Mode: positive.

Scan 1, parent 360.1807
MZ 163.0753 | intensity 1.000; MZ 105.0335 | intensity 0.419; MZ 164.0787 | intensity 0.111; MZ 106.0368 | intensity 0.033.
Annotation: Tentatively Di(propylene glycol) dibenzoate, CC(COCC(C)OC(=O)c1ccccc1)OC(=O)c1ccccc1 (C20H22O5, [M+NH4]+). Class: Benzene and substituted derivatives. (p = 0.63). RT = 4.2 min.
Annotated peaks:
- 163.0753 C10H11O2+
- 105.0335 C7H5O+
Structure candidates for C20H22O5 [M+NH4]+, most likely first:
- Di(propylene glycol) dibenzoate, CC(COCC(C)OC(=O)c1ccccc1)OC(=O)c1ccccc1: 0.63
- 2-(2-benzoyloxypropoxy)propyl benzoate, CC(COC(=O)c1ccccc1)OCC(C)OC(=O)c1ccccc1: 0.14
- 2-(1-benzoyloxypropan-2-yloxy)propyl benzoate, CC(COC(=O)c1ccccc1)OC(C)COC(=O)c1ccccc1: 0.06
- 3-(3-benzoyloxypropoxy)propyl benzoate, O=C(OCCCOCCCOC(=O)c1ccccc1)c1ccccc1: 0.04
- something else: 0.13

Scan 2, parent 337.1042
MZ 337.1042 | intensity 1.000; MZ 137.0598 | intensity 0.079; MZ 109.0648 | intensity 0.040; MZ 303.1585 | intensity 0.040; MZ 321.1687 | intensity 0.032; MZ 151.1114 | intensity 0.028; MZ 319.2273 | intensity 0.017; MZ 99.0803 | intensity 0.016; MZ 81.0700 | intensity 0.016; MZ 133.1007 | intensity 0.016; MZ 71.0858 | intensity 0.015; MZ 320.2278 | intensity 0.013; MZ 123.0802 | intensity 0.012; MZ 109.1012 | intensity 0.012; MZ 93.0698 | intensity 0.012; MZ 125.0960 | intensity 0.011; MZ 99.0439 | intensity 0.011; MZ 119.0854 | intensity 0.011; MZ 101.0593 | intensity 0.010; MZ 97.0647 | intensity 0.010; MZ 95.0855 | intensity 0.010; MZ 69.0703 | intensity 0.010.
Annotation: Tentative composition C18H18NaO5+. (p = 0.57). RT = 3.6 min.
Annotated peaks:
- 337.1042 C18H18NaO5+ (precursor)
- 151.1114 C10H15O+
- 137.0598 C8H9O2+
- 133.1007 C10H13+
- 125.0960 C8H13O+
- 123.0802 C8H11O+
- 119.0854 C9H11+
- 109.1012 C8H13+
- 109.0648 C7H9O+
- 101.0593 C5H9O2+
- 99.0803 C6H11O+
- 99.0439 C5H7O2+
- 97.0647 C6H9O+
- 95.0855 C7H11+
- 93.0698 C7H9+
- 81.0700 C6H9+
- 71.0858 C5H11+
- 69.0703 C5H9+
Structure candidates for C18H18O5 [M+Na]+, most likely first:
- 2,2',4'-trihydroxy-6'-methoxy-3',5'-dimethylchalcone, COc1c(C)c(O)c(C)c(O)c1C(=O)C=Cc1ccccc1O: 0.08
- 4,2',4'-trihydroxy-6'-methoxy-3',5'-dimethylchalcone, COc1c(C)c(O)c(C)c(O)c1C(=O)C=Cc1ccc(O)cc1: 0.05
- COc1cc(OC)c(C(=O)C=Cc2ccc(O)cc2)c(O)c1C: 0.04
- something else: 0.83

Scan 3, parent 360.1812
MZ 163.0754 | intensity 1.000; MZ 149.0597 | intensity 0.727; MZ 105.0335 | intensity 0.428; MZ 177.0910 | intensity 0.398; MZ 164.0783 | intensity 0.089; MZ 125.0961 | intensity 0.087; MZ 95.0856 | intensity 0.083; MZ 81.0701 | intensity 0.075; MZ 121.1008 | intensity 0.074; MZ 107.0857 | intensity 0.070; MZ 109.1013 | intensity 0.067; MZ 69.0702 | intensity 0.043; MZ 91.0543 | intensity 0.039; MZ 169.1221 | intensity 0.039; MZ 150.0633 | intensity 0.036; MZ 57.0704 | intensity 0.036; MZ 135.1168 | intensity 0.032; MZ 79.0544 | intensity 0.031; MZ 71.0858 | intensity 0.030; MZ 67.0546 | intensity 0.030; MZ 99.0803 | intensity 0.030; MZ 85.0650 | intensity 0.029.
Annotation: Likely formula C20H22O5 ([M+NH4]+, ion C20H26NO5+). Class: Benzene and substituted derivatives. (p = 0.88). RT = 4.0 min.
Annotated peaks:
- 177.0910 C11H13O2+
- 163.0754 C10H11O2+
- 149.0597 C9H9O2+
- 125.0961 C8H13O+
- 121.1008 C9H13+
- 109.1013 C8H13+
- 107.0857 C8H11+
- 105.0335 C7H5O+
- 95.0856 C7H11+
- 81.0701 C6H9+
- 69.0702 C5H9+
Structure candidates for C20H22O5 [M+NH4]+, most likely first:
- O=C(CCc1ccccc1)OCCOCCOC(=O)c1ccccc1 (in silico): 0.17
- Di(propylene glycol) dibenzoate, CC(COCC(C)OC(=O)c1ccccc1)OC(=O)c1ccccc1: 0.06
- something else: 0.77

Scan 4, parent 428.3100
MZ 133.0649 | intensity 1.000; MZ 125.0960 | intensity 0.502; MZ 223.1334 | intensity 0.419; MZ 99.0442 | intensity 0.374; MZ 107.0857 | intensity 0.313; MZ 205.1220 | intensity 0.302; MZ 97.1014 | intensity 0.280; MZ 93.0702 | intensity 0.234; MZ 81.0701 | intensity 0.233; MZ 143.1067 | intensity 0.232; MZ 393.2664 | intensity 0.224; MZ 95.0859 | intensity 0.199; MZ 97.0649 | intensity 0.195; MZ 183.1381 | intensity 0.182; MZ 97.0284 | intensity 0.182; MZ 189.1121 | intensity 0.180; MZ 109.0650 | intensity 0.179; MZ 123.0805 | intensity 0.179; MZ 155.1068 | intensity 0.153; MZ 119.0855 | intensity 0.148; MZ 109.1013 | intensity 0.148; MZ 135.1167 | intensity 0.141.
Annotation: Low-mass fragments fit 135.1167 C10H15+, 119.0855 C9H11+, 109.1013 C8H13+, 107.0857 C8H11+, 97.1014 C7H13+, 95.0859 C7H11+, 93.0702 C7H9+, 81.0701 C6H9+. Tentative formulas, best first: C22H42N3O5+, score 0.10. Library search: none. RT = 3.5 min

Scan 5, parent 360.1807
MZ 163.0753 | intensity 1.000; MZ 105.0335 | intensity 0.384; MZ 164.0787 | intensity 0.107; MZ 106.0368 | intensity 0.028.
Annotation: Tentatively Di(propylene glycol) dibenzoate, CC(COCC(C)OC(=O)c1ccccc1)OC(=O)c1ccccc1 (C20H22O5, [M+NH4]+). Class: Benzene and substituted derivatives. (p = 0.63). RT = 4.3 min.
Annotated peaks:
- 163.0753 C10H11O2+
- 105.0335 C7H5O+
Structure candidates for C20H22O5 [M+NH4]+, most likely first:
- Di(propylene glycol) dibenzoate, CC(COCC(C)OC(=O)c1ccccc1)OC(=O)c1ccccc1: 0.63
- 2-(2-benzoyloxypropoxy)propyl benzoate, CC(COC(=O)c1ccccc1)OCC(C)OC(=O)c1ccccc1: 0.14
- 2-(1-benzoyloxypropan-2-yloxy)propyl benzoate, CC(COC(=O)c1ccccc1)OC(C)COC(=O)c1ccccc1: 0.06
- 3-(3-benzoyloxypropoxy)propyl benzoate, O=C(OCCCOCCCOC(=O)c1ccccc1)c1ccccc1: 0.04
- something else: 0.13

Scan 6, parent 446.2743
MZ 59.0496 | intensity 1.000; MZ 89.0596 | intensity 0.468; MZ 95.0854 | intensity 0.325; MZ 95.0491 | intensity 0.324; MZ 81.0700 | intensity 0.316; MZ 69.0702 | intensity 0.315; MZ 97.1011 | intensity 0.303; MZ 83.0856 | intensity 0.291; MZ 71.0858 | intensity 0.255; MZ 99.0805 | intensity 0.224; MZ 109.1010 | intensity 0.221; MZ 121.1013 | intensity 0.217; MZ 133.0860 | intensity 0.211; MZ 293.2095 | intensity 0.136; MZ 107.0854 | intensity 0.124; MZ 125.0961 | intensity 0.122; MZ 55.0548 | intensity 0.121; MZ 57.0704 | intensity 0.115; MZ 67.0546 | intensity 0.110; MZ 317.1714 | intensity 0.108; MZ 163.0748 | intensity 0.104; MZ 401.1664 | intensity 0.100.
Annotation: Tentative composition C22H40NO8+. (p = 0.68). RT = 4.4 min.
Annotated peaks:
- 293.2095 C18H29O3+
- 163.0748 C10H11O2+
- 133.0860 C6H13O3+
- 125.0961 C8H13O+
- 121.1013 C9H13+
- 109.1010 C8H13+
- 107.0854 C8H11+
- 99.0805 C6H11O+
- 97.1011 C7H13+
- 95.0854 C7H11+
- 95.0491 C6H7O+
- 89.0596 C4H9O2+
- 83.0856 C6H11+
- 81.0700 C6H9+
- 71.0858 C5H11+
- 69.0702 C5H9+
- 67.0546 C5H7+
- 59.0496 C3H7O+
- 57.0704 C4H9+
- 55.0548 C4H7+

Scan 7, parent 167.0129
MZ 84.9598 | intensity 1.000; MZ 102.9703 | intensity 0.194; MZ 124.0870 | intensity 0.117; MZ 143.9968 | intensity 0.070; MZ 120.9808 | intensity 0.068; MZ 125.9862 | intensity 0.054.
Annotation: Likely inorganic or metal-containing ion. (p = 0.80). RT = 3.5 min

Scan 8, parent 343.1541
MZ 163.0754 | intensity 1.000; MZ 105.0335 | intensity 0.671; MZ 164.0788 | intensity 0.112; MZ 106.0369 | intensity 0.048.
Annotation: Tentatively Di(propylene glycol) dibenzoate, CC(COCC(C)OC(=O)c1ccccc1)OC(=O)c1ccccc1 (C20H22O5, [M+H]+). Class: Benzene and substituted derivatives. (p = 0.61). RT = 4.3 min.
Annotated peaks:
- 163.0754 C10H11O2+
- 105.0335 C7H5O+
Structure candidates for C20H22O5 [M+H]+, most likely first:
- Di(propylene glycol) dibenzoate, CC(COCC(C)OC(=O)c1ccccc1)OC(=O)c1ccccc1: 0.61
- 2-(2-benzoyloxypropoxy)propyl benzoate, CC(COC(=O)c1ccccc1)OCC(C)OC(=O)c1ccccc1: 0.11
- 3-(3-benzoyloxypropoxy)propyl benzoate, O=C(OCCCOCCCOC(=O)c1ccccc1)c1ccccc1: 0.10
- 2-(1-benzoyloxypropan-2-yloxy)propyl benzoate, CC(COC(=O)c1ccccc1)OC(C)COC(=O)c1ccccc1: 0.09
- something else: 0.09

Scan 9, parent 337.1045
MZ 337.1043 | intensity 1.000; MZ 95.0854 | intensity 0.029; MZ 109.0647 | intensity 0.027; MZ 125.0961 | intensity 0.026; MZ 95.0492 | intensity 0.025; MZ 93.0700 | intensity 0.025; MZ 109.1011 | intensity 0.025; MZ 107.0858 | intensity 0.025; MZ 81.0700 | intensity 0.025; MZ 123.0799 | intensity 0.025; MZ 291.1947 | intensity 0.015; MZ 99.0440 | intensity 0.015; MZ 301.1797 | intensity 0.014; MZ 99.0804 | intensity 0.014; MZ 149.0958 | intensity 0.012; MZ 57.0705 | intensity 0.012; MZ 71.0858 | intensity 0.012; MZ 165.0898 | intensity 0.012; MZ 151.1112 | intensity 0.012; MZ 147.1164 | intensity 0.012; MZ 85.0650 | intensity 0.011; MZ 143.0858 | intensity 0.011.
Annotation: Tentative composition C18H18NaO5+. (p = 0.68). RT = 3.3 min.
Annotated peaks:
- 337.1043 C18H18NaO5+ (precursor)
- 151.1112 C10H15O+
- 149.0958 C10H13O+
- 147.1164 C11H15+
- 143.0858 C11H11+
- 125.0961 C8H13O+
- 123.0799 C8H11O+
- 109.1011 C8H13+
- 109.0647 C7H9O+
- 107.0858 C8H11+
- 99.0804 C6H11O+
- 99.0440 C5H7O2+
- 95.0854 C7H11+
- 95.0492 C6H7O+
- 93.0700 C7H9+
- 85.0650 C5H9O+
- 81.0700 C6H9+
- 71.0858 C5H11+
- 57.0705 C4H9+

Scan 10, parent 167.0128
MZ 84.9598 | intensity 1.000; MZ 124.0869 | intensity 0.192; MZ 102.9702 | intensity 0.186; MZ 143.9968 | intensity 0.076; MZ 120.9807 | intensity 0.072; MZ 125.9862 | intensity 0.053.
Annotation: Reads as calcium adduct ion (CaC5H7N2O2+). (p = 0.89). RT = 3.8 min

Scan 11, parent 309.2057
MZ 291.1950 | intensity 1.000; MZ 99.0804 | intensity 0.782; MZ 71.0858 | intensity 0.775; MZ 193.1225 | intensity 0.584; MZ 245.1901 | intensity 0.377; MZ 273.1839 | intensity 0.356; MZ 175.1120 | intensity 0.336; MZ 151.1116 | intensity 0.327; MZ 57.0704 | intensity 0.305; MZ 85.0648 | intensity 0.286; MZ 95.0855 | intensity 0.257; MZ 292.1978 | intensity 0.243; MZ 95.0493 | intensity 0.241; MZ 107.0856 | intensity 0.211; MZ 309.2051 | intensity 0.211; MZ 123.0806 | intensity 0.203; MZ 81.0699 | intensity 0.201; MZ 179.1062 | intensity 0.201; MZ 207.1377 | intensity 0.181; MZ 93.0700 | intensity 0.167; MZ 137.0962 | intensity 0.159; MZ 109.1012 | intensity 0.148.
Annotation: A weak lead: FA 18:4;O2, C18H28O4, [M+H]+. (p = 0.68). RT = 3.8 min.
Annotated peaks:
- 309.2051 C18H29O4+ (precursor)
- 291.1950 C18H27O3+ (H2O lost)
- 273.1839 C18H25O2+ (2 H2O lost)
- 245.1901 C17H25O+ (CH2O2 + H2O lost)
- 207.1377 C13H19O2+
- 193.1225 C12H17O2+
- 179.1062 C11H15O2+
- 175.1120 C12H15O+
- 151.1116 C10H15O+
- 137.0962 C9H13O+
- 123.0806 C8H11O+
- 109.1012 C8H13+
- 107.0856 C8H11+
- 99.0804 C6H11O+
- 95.0855 C7H11+
- 95.0493 C6H7O+
- 93.0700 C7H9+
- 85.0648 C5H9O+
- 81.0699 C6H9+
- 71.0858 C5H11+
- 57.0704 C4H9+

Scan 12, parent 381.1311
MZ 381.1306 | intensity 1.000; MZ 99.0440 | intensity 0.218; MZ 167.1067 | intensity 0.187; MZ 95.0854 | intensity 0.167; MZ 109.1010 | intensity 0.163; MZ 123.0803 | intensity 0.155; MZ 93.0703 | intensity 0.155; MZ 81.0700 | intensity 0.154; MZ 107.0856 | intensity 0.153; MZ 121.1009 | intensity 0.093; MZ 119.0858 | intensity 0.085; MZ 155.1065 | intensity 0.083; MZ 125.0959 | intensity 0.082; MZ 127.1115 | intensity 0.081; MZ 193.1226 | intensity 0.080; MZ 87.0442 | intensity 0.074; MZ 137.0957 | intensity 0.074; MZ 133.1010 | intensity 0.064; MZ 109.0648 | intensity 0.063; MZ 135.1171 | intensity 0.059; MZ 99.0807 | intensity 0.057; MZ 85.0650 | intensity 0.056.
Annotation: Tentative composition C20H22NaO6+. (p = 0.72). RT = 3.6 min.
Annotated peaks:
- 381.1306 C20H22NaO6+ (precursor)
- 193.1226 C12H17O2+
- 167.1067 C10H15O2+
- 155.1065 C9H15O2+
- 137.0957 C9H13O+
- 135.1171 C10H15+
- 133.1010 C10H13+
- 127.1115 C8H15O+
- 125.0959 C8H13O+
- 123.0803 C8H11O+
- 121.1009 C9H13+
- 119.0858 C9H11+
- 109.1010 C8H13+
- 109.0648 C7H9O+
- 107.0856 C8H11+
- 99.0807 C6H11O+
- 99.0440 C5H7O2+
- 95.0854 C7H11+
- 93.0703 C7H9+
- 87.0442 C4H7O2+
- 85.0650 C5H9O+
- 81.0700 C6H9+

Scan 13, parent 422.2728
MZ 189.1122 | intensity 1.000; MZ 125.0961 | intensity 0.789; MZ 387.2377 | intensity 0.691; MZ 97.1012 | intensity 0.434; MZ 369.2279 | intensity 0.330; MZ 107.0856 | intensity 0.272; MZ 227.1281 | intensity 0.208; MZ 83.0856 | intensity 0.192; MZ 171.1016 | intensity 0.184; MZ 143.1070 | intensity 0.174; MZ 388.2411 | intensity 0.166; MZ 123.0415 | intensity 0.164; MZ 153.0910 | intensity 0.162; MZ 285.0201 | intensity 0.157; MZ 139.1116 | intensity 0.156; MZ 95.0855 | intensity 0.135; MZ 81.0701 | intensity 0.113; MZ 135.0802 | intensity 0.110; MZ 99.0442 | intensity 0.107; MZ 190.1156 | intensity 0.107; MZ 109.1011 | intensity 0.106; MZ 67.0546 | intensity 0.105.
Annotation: Likely formula C20H36O8 ([M+NH4]+, ion C20H40NO8+). This scan alone may not settle the call. (p = 0.73). RT = 3.2 min.
Annotated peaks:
- 387.2377 C20H35O7+ (H2O + NH3 lost)
- 369.2279 C20H33O6+ (2 H2O + NH3 lost)
- 227.1281 C12H19O4+
- 189.1122 C9H17O4+
- 171.1016 C9H15O3+
- 153.0910 C9H13O2+
- 143.1070 C8H15O2+
- 139.1116 C9H15O+
- 135.0802 C9H11O+
- 125.0961 C8H13O+
- 109.1011 C8H13+
- 107.0856 C8H11+
- 99.0442 C5H7O2+
- 97.1012 C7H13+
- 95.0855 C7H11+
- 83.0856 C6H11+
- 81.0701 C6H9+
- 67.0546 C5H7+

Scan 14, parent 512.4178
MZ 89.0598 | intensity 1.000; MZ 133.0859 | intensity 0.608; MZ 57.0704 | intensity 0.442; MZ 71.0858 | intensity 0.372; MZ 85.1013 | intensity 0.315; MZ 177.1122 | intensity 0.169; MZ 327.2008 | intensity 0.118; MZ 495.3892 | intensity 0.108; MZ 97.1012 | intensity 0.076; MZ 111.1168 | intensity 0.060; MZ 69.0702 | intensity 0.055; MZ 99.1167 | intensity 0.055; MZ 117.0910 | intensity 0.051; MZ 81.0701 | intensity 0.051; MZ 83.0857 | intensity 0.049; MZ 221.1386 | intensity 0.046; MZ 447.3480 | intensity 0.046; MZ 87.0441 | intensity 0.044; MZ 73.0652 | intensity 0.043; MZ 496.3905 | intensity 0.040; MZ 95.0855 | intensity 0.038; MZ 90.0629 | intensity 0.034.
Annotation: [M+NH4]+ of C26H54O8; a weak lead is Dodecylheptaglycol, CCCCCCCCCCCCOCCOCCOCCOCCOCCOCCOCCO or something close to it. Class: Organooxygen compounds. (p = 0.54). RT = 4.4 min.
Annotated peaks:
- 495.3892 C26H55O8+ (NH3 lost)
- 327.2008 C14H31O8+
- 221.1386 C10H21O5+
- 177.1122 C8H17O4+
- 133.0859 C6H13O3+
- 117.0910 C6H13O2+
- 111.1168 C8H15+
- 99.1167 C7H15+
- 97.1012 C7H13+
- 89.0598 C4H9O2+
- 87.0441 C4H7O2+
- 85.1013 C6H13+
- 83.0857 C6H11+
- 81.0701 C6H9+
- 73.0652 C4H9O+
- 71.0858 C5H11+
- 69.0702 C5H9+
- 57.0704 C4H9+
Structure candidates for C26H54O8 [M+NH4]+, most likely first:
- Dodecylheptaglycol, CCCCCCCCCCCCOCCOCCOCCOCCOCCOCCOCCO: 0.54
- something else: 0.46

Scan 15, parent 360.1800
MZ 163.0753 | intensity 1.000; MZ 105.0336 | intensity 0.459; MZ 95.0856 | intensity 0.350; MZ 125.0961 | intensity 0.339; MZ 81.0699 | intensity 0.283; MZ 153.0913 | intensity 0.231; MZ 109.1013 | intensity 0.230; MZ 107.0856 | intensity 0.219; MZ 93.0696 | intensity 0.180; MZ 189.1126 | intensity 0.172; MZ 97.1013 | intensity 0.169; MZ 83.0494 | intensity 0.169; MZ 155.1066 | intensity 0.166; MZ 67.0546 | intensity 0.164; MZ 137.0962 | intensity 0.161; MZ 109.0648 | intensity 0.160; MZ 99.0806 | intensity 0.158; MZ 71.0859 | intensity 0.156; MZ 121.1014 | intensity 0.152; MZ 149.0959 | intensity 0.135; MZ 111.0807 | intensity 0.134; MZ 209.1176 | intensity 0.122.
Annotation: Tentative composition C20H26NO5+. (p = 0.59). RT = 3.4 min.
Annotated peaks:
- 209.1176 C12H17O3+
- 189.1126 C9H17O4+
- 163.0753 C10H11O2+
- 155.1066 C9H15O2+
- 153.0913 C9H13O2+
- 149.0959 C10H13O+
- 137.0962 C9H13O+
- 125.0961 C8H13O+
- 121.1014 C9H13+
- 111.0807 C7H11O+
- 109.1013 C8H13+
- 109.0648 C7H9O+
- 107.0856 C8H11+
- 105.0336 C7H5O+
- 99.0806 C6H11O+
- 97.1013 C7H13+
- 95.0856 C7H11+
- 93.0696 C7H9+
- 83.0494 C5H7O+
- 81.0699 C6H9+
- 71.0859 C5H11+
- 67.0546 C5H7+

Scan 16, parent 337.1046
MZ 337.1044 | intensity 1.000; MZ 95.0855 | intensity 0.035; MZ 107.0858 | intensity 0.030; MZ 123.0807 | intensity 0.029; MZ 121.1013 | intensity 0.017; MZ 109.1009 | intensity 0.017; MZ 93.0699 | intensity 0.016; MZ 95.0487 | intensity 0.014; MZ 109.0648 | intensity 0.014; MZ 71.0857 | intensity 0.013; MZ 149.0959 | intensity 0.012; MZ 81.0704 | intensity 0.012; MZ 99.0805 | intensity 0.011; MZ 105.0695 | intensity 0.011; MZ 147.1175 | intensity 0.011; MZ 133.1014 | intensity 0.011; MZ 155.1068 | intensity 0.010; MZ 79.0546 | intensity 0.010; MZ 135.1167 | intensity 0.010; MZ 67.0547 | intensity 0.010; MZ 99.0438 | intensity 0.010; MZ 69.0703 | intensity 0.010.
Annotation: Tentative composition C18H18NaO5+. (p = 0.86). RT = 3.5 min.
Annotated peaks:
- 337.1044 C18H18NaO5+ (precursor)
- 149.0959 C10H13O+
- 147.1175 C11H15+
- 135.1167 C10H15+
- 133.1014 C10H13+
- 123.0807 C8H11O+
- 121.1013 C9H13+
- 109.1009 C8H13+
- 109.0648 C7H9O+
- 107.0858 C8H11+
- 105.0695 C8H9+
- 99.0805 C6H11O+
- 99.0438 C5H7O2+
- 95.0855 C7H11+
- 95.0487 C6H7O+
- 93.0699 C7H9+
- 81.0704 C6H9+
- 79.0546 C6H7+
- 71.0857 C5H11+
- 69.0703 C5H9+
- 67.0547 C5H7+

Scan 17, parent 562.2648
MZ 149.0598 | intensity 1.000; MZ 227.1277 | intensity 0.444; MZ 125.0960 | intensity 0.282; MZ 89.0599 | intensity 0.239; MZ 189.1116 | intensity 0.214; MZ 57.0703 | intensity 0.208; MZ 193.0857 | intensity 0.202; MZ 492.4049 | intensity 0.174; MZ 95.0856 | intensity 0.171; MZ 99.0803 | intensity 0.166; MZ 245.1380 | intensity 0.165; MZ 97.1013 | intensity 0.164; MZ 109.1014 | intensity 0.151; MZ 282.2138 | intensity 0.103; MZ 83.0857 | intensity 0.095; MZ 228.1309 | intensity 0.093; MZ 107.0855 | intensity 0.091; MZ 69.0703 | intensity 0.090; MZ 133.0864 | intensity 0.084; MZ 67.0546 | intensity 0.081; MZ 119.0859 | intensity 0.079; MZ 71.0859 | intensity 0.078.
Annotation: Tentative composition C29H40NO10+. (p = 0.57). RT = 4.1 min.
Annotated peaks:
- 245.1380 C12H21O5+
- 227.1277 C12H19O4+
- 193.0857 C11H13O3+
- 189.1116 C9H17O4+
- 149.0598 C9H9O2+
- 133.0864 C6H13O3+
- 125.0960 C8H13O+
- 119.0859 C9H11+
- 109.1014 C8H13+
- 107.0855 C8H11+
- 99.0803 C6H11O+
- 97.1013 C7H13+
- 95.0856 C7H11+
- 89.0599 C4H9O2+
- 83.0857 C6H11+
- 71.0859 C5H11+
- 69.0703 C5H9+
- 67.0546 C5H7+
- 57.0703 C4H9+

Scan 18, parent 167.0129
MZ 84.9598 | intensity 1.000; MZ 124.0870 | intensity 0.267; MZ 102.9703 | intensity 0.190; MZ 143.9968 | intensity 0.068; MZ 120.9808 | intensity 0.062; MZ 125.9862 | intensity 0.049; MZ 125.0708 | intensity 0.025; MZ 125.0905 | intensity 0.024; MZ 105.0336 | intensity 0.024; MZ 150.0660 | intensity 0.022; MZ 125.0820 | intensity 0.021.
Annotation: Reads as calcium adduct ion (CaC5H7N2O2+). (p = 0.89). RT = 4.0 min

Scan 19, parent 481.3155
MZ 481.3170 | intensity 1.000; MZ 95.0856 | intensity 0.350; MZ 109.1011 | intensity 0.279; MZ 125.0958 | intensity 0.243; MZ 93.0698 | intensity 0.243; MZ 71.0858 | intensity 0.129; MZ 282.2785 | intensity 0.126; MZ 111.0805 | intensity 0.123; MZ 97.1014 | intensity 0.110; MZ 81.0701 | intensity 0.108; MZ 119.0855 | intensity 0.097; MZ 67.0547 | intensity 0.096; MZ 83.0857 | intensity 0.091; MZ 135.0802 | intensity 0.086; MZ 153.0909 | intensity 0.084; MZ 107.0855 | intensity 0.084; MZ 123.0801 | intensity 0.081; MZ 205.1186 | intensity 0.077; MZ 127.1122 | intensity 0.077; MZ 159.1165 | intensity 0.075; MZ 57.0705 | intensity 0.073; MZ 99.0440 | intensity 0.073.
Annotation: Tentative formulas, best first: C27H45O7+, score 0.88. Under C27H45O7+: peaks explained: 159.1165 C12H15+, 153.0909 C9H13O2+, 135.0802 C9H11O+, 127.1122 C8H15O+, 125.0958 C8H13O+, 123.0801 C8H11O+, 119.0855 C9H11+, 111.0805 C7H11O+, 109.1011 C8H13+, 107.0855 C8H11+, 99.0440 C5H7O2+, 97.1014 C7H13+, 95.0856 C7H11+, 93.0698 C7H9+, 83.0857 C6H11+, 81.0701 C6H9+, 71.0858 C5H11+, 67.0547 C5H7+, 57.0705 C4H9+. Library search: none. RT = 4.1 min

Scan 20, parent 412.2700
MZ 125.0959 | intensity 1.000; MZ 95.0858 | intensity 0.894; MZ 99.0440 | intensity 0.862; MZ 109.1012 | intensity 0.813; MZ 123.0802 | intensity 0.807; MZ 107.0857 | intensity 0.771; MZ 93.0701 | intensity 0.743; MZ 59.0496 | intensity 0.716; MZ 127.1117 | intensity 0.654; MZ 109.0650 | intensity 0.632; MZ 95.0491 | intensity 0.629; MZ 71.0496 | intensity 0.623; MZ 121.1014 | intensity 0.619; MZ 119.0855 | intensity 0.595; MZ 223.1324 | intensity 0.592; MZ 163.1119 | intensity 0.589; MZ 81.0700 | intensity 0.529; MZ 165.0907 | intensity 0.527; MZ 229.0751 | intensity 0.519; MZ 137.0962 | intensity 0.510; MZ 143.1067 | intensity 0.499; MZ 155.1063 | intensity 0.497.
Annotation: Tentative formulas, best first: C22H38NO6+, score 0.71. Under C22H38NO6+: peaks explained: 223.1324 C13H19O3+, 165.0907 C10H13O2+, 163.1119 C11H15O+, 155.1063 C9H15O2+, 143.1067 C8H15O2+, 137.0962 C9H13O+, 127.1117 C8H15O+, 125.0959 C8H13O+, 123.0802 C8H11O+, 121.1014 C9H13+, 119.0855 C9H11+, 109.1012 C8H13+, 109.0650 C7H9O+, 107.0857 C8H11+, 99.0440 C5H7O2+, 95.0858 C7H11+, 95.0491 C6H7O+, 93.0701 C7H9+, 81.0700 C6H9+, 71.0496 C4H7O+, 59.0496 C3H7O+. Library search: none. RT = 3.1 min

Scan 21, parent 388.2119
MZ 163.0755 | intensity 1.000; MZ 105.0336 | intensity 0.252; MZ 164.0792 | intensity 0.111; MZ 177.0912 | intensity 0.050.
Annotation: Tentative composition C22H30NO5+. (p = 0.90). RT = 4.3 min.
Annotated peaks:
- 177.0912 C11H13O2+
- 163.0755 C10H11O2+
- 105.0336 C7H5O+

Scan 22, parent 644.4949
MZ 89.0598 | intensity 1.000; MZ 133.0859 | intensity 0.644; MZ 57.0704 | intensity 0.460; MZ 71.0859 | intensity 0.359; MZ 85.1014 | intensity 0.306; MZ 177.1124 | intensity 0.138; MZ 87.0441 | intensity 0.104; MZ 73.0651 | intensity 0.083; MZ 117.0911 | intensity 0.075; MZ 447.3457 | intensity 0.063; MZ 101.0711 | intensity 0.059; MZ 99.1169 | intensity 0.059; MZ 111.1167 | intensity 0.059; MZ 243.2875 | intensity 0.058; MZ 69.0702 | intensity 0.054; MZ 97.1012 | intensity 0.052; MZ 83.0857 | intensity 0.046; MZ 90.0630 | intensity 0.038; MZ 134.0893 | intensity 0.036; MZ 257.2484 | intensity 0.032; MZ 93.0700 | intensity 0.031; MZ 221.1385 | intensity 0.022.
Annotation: [M+NH4]+ of C32H66O11; a weak lead is CCCCCCCCCCCCOCCOCCOCCOCCOCCOCCOCCOCCOCCOCCO or something close to it. Class: Organooxygen compounds. (p = 0.54). RT = 4.4 min.
Annotated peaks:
- 177.1124 C8H17O4+
- 133.0859 C6H13O3+
- 117.0911 C6H13O2+
- 111.1167 C8H15+
- 99.1169 C7H15+
- 97.1012 C7H13+
- 89.0598 C4H9O2+
- 87.0441 C4H7O2+
- 85.1014 C6H13+
- 83.0857 C6H11+
- 73.0651 C4H9O+
- 71.0859 C5H11+
- 69.0702 C5H9+
- 57.0704 C4H9+
Structure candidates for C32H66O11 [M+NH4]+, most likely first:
- CCCCCCCCCCCCOCCOCCOCCOCCOCCOCCOCCOCCOCCOCCO: 0.54
- something else: 0.46

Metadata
Mass spectrometer: Q Exactive
Method: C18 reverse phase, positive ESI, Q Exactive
Run type: blank
